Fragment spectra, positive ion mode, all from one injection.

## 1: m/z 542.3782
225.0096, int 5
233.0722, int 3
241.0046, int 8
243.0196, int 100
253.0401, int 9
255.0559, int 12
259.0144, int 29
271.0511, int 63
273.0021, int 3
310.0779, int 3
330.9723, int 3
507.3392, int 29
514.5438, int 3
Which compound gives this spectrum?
Candidate ion formulas, none certain: C26H58NO6P2+ (score 0.39, explains 86%). tR 3194 s.

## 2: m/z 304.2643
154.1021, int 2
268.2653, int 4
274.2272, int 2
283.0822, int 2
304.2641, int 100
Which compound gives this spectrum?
Tentative composition C18H35NNaO+. This ion alone may not settle the call. tR 3234 s.

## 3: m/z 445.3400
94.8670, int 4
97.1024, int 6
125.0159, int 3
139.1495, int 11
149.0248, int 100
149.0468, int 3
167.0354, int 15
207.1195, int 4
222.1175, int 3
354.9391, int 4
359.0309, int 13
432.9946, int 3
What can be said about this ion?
Fragments with one fitting formula: 139.1495 C10H19+, 97.1024 C7H13+. tR 3247 s.

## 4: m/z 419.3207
149.0247, int 100 (C8H5O3+)
189.8869, int 2
245.7990, int 2
Annotation?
Tentative composition C26H43O4+. Likely class: Benzene and substituted derivatives. tR 3252 s.
Ranked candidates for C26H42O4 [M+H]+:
  0.17 Diisononyl phthalate, CC(C)CCCCCCOC(=O)c1ccccc1C(=O)OCCCCCCC(C)C
  0.83 something else

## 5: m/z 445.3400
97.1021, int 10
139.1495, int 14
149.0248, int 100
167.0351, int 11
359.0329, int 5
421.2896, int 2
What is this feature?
Fragments with one fitting formula: 139.1495 C10H19+, 97.1021 C7H13+. tR 3308 s.

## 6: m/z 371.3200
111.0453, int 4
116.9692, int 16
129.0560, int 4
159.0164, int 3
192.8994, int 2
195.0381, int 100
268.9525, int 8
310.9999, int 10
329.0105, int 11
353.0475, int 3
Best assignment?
Tentative composition C22H43O4+. This spectrum alone may not be enough to confirm it. Much of the strong signal is not assigned to this ion. tR 3309 s.

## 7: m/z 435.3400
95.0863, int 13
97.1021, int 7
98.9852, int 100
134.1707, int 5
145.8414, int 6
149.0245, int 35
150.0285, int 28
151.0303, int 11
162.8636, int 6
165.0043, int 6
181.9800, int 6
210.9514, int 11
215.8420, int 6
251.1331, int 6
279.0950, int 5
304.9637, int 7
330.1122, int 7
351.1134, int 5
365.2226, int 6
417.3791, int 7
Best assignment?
Fragments with one fitting formula: 97.1021 C7H13+, 95.0863 C7H11+. tR 3317 s.

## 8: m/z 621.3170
215.0527, int 4
241.1365, int 7
271.1724, int 12 (C18H23O2+)
279.1000, int 5
335.1314, int 19 (C21H19O4+)
415.1621, int 2
433.1408, int 11
453.0819, int 4
509.1771, int 42
565.2544, int 100 (C29H43O7P2+ (loss of C4H8))
What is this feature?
Ion C33H51O7P2+, likely [M+H]+ of C33H50O7P2; structure open. Likely class: Benzene and substituted derivatives. A better scan would help confirm this. tR 3334 s.
Ranked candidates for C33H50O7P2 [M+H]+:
  0.29 CC(C)(C)c1ccc(OP2OCC3(CO2)COP(=O)(Oc2ccc(C(C)(C)C)cc2C(C)(C)C)OC3)c(C(C)(C)C)c1
  0.03 CC(C)(C)c1ccc(OP2(=O)OCC3(CO2)COP(=O)(c2ccc(C(C)(C)C)cc2C(C)(C)C)OC3)c(C(C)(C)C)c1 (in silico)
  0.68 something else

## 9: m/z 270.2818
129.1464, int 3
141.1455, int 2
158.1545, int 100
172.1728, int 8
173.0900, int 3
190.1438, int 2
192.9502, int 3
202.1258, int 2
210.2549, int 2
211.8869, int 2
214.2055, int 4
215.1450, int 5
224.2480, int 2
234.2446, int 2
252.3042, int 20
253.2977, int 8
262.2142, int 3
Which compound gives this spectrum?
Tentative composition C17H36NO+. tR 3351 s.

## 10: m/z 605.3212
159.0990, int 5
213.1848, int 3
215.0979, int 11 (C7H21O3P2+)
222.9961, int 8
241.1075, int 12
243.1295, int 7 (C9H25O3P2+)
271.1648, int 47
279.0828, int 41 (C21H11O+)
293.2087, int 2
297.1238, int 16
334.3485, int 3
335.1792, int 100
343.0638, int 4
353.1998, int 6
399.2157, int 2
437.1089, int 5
493.2188, int 25
549.2325, int 76
587.5495, int 3
Identity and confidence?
[M+H]+ of C33H50O6P2, probably Bis (2,4-di-tert-butylphenyl) pentaerythritol diphosphite, CC(C)(C)c1ccc(OP2OCC3(CO2)COP(Oc2ccc(C(C)(C)C)cc2C(C)(C)C)OC3)c(C(C)(C)C)c1. Likely class: Benzene and substituted derivatives. A better scan would help confirm this. tR 3356 s.
Ranked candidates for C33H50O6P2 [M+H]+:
  0.73 Bis (2,4-di-tert-butylphenyl) pentaerythritol diphosphite, CC(C)(C)c1ccc(OP2OCC3(CO2)COP(Oc2ccc(C(C)(C)C)cc2C(C)(C)C)OC3)c(C(C)(C)C)c1
  0.27 something else

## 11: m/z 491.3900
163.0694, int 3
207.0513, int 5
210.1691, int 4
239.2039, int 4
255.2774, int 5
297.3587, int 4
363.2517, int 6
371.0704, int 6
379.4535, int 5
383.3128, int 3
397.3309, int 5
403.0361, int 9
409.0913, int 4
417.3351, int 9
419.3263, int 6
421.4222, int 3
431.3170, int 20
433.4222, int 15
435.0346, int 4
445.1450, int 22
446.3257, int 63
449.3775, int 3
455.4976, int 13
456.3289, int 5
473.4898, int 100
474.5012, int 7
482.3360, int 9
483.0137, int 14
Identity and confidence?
Tentative composition C29H51N2O4+. A better scan would help confirm this. Much of the strong signal is not assigned to this ion. tR 3364 s.

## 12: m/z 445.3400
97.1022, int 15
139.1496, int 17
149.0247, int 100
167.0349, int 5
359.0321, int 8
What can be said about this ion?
Candidate ion formulas, none certain: C25H49O4S+ (score 0.08, explains 60%). Fragments with one fitting formula: 139.1496 C10H19+, 97.1022 C7H13+. tR 3369 s.

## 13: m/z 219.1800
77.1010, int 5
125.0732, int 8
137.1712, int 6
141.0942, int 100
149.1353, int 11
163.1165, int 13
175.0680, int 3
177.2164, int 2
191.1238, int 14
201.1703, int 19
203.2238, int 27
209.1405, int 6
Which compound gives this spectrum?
Losses from the precursor: H2O to 201.1703, C4H8 to 163.1165. tR 3374 s.

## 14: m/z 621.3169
215.0749, int 4
241.1319, int 8
243.1075, int 2
271.1589, int 14
279.0797, int 6
335.1323, int 19 (C21H19O4+)
415.1852, int 5 (C20H33O5P2+)
433.1562, int 11 (C19H31O7P2+ (loss of C14H20))
453.1091, int 4
509.2333, int 42
565.2563, int 100 (C29H43O7P2+ (loss of C4H8))
What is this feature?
Ion C33H51O7P2+, likely [M+H]+ of C33H50O7P2; structure open. Likely class: Benzene and substituted derivatives. A better scan would help confirm this. tR 3398 s.
Ranked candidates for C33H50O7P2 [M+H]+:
  0.29 CC(C)(C)c1ccc(OP2OCC3(CO2)COP(=O)(Oc2ccc(C(C)(C)C)cc2C(C)(C)C)OC3)c(C(C)(C)C)c1
  0.03 CC(C)(C)c1ccc(OP2(=O)OCC3(CO2)COP(=O)(c2ccc(C(C)(C)C)cc2C(C)(C)C)OC3)c(C(C)(C)C)c1 (in silico)
  0.68 something else

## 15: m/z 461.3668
137.1355, int 6
147.1146, int 7
149.0247, int 100 (C8H5O3+)
361.3026, int 6
382.0472, int 7
441.4114, int 8
Identity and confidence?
Tentative composition C29H49O4+. tR 3420 s.
Ranked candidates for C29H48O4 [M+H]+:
  0.17 1-O-decyl 2-O-undecyl benzene-1,2-dicarboxylate, CCCCCCCCCCCOC(=O)c1ccccc1C(=O)OCCCCCCCCCC
  0.05 1-O-decyl 2-O-(9-methyldecyl) benzene-1,2-dicarboxylate, CCCCCCCCCCOC(=O)c1ccccc1C(=O)OCCCCCCCCC(C)C
  0.04 CCCCCCCCCCCCCCOC(=O)c1ccccc1C(=O)OC(C)CCC(C)C
  0.74 something else

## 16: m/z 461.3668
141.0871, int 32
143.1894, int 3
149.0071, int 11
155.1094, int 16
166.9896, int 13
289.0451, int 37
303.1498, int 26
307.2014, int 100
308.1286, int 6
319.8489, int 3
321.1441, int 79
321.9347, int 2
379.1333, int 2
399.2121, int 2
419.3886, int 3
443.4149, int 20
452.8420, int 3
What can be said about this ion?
Tentative composition C29H49O4+. A better scan would help confirm this. Much of the strong signal is not assigned to this ion. tR 3421 s.

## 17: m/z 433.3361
98.9851, int 12
149.0248, int 100 (C8H5O3+)
167.0357, int 3
383.3714, int 2
Identity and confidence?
Ion C27H45O4+, likely [M+H]+ of C27H44O4; structure open. Likely class: Benzene and substituted derivatives. tR 3473 s.
Ranked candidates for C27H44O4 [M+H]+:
  0.10 2-O-decyl 1-O-nonyl benzene-1,2-dicarboxylate, CCCCCCCCCCOC(=O)c1ccccc1C(=O)OCCCCCCCCC
  0.90 something else

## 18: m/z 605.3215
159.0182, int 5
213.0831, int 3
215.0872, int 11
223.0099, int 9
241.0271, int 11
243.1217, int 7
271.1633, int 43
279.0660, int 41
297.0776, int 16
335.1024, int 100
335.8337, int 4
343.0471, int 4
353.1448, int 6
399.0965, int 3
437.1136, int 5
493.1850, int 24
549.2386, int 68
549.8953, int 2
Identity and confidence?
The ion is C33H51O6P2+. A better scan would help confirm this. tR 3491 s.

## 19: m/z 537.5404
253.2666, int 6 (C16H33N2+)
254.2505, int 22 (C16H32NO+)
271.2773, int 13 (C16H35N2O+)
281.2982, int 29 (C18H37N2+)
282.2820, int 100 (C18H36NO+)
299.3089, int 58 (C18H39N2O+)
309.3294, int 7 (C20H41N2+)
310.3134, int 23 (C20H40NO+)
327.3401, int 12 (C20H43N2O+)
537.5404, int 4 (precursor)
Annotation?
Ion C34H69N2O2+, likely [M+H]+ of C34H68N2O2; structure open. Likely class: Fatty Acyls. tR 3503 s.
Ranked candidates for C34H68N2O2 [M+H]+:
  0.30 N-[2-(hexadecanoylamino)ethyl]hexadecanamide, CCCCCCCCCCCCCCCC(=O)NCCNC(=O)CCCCCCCCCCCCCCC
  0.04 CCCCCCCCCCCCCCCCCC(=O)NCCNC(=O)CCCCCCCCCCCCC (in silico)
  0.66 something else

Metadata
Sample origin: Mus musculus
Acquired on: LTQ Orbitrap Velos
Preparation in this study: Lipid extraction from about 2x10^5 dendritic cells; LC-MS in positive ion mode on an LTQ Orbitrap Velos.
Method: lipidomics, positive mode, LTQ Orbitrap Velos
Material: dendritic cells
Treatment: West Nile virus wild type (WNV-NY)
Time: 4 h
Title: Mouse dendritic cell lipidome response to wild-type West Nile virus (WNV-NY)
Keywords: omics, proteomics, West Nile virus
